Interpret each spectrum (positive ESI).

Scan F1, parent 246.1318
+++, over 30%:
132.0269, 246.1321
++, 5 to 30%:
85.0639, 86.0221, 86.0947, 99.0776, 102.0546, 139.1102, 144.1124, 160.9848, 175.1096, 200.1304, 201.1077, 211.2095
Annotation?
Tentative composition C11H20NO5+. A better scan would help confirm this. Much of the strong signal is not assigned to this ion. Elutes at 108 s.

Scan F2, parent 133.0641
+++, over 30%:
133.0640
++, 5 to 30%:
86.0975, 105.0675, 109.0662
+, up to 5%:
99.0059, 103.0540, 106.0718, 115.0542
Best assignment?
Precursor loses H2O to 115.0542, CH2O to 103.0540. Low-mass fragments fit 115.0542 C9H7+, 103.0540 C8H7+. Elutes at 135 s.

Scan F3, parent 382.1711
+++, over 30%:
152.0545 [C4H10NO5+], 164.0570 [C8H8N2O2+•], 220.1177 [C10H14N5O+], 382.1708 [precursor]
++, 5 to 30%:
139.1065, 153.0542 [C8H9O3+], 171.0816, 201.1028, 219.1096, 221.1229, 291.1044, 346.1250, 364.1892, 380.1872
Which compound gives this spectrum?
C16H24N5O6+; most likely C16H23N5O6 as [M+H]+. No structure assigned. Elutes at 139 s.

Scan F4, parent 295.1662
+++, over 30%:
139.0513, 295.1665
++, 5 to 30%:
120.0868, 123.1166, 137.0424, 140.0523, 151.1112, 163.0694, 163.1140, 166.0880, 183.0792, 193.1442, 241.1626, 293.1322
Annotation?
Low-mass fragments fit 151.1112 C10H15O+, 123.1166 C9H15+. Elutes at 165 s.

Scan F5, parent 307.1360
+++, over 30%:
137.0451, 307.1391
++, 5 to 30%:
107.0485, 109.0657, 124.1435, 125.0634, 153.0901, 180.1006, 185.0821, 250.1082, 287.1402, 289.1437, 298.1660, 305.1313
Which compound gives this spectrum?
Low-mass fragments fit 137.0451 C5H5N4O+. Elutes at 185 s.

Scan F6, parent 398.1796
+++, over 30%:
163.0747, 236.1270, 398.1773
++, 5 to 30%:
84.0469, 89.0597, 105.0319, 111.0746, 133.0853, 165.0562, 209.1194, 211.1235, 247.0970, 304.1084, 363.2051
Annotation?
Formula candidates: C19H28NO8+, score 0.32. Precursor loses C6H10O5 to 236.1270. Low-mass fragments fit 133.0853 C6H13O3+, 89.0597 C4H9O2+. Elutes at 185 s.

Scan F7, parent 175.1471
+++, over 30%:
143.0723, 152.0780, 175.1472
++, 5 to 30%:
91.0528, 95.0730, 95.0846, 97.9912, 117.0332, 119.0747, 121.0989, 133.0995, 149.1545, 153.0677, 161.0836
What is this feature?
Tentative composition C13H19+. Another ion of the same compound would help confirm this. Much of the strong signal is not assigned to this ion. Elutes at 225 s.

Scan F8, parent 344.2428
+++, over 30%:
105.0334 [C7H5O+], 163.0750 [C10H11O2+], 344.2419 [precursor]
++, 5 to 30%:
95.0849 [C7H11+], 106.0361, 113.0928, 121.1005 [C9H13+], 139.1111 [C9H15O+], 164.0762, 181.1142, 188.1275 [C9H18NO3+], 193.1266, 232.1279, 291.2072
What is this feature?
Tentative composition C18H34NO5+. Elutes at 225 s.

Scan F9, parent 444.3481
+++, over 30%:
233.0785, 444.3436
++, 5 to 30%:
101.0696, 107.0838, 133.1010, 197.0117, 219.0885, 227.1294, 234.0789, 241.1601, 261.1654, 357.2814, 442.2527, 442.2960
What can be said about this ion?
Low-mass fragments fit 133.1010 C10H13+, 101.0696 C4H9N2O+. Elutes at 253 s.

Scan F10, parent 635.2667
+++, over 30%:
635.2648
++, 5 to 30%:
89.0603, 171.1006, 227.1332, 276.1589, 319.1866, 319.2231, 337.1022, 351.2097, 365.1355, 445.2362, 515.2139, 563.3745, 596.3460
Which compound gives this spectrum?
Tentative composition C30H44NaO13+. Elutes at 292 s.

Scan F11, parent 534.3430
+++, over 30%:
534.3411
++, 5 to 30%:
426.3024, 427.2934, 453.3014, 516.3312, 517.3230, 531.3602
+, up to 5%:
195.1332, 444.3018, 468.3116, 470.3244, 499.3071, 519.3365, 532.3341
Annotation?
Precursor loses H2O to 516.3312, CH2O2 + H2O to 470.3244. Elutes at 298 s.

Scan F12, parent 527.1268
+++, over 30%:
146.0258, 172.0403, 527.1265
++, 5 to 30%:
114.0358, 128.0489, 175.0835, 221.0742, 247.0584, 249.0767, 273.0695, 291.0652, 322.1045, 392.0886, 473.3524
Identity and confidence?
Low-mass fragments fit 128.0489 C9H6N+. Elutes at 306 s.

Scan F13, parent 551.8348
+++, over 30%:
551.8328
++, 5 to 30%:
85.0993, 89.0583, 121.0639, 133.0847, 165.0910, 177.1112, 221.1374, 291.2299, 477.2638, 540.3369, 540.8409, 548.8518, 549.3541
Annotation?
Low-mass fragments fit 165.0910 C10H13O2+. Elutes at 373 s.

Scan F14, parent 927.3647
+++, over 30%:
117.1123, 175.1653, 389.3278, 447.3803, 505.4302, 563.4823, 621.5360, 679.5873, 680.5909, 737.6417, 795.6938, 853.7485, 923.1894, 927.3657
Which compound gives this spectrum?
Low-mass fragments fit 117.1123 C4H13N4+. Elutes at 576 s.

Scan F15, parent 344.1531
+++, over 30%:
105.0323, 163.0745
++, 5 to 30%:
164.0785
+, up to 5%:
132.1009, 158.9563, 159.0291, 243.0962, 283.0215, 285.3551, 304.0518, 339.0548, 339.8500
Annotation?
Formula candidates: C12H26NO10+, score 0.09. Elutes at 705 s.

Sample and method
Organism: Homo sapiens
Acquired on: maXis
Study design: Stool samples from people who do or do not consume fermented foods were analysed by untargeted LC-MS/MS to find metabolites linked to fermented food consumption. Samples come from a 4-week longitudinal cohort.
Sample: material: feces
Title: Danone fermentation study
Accession: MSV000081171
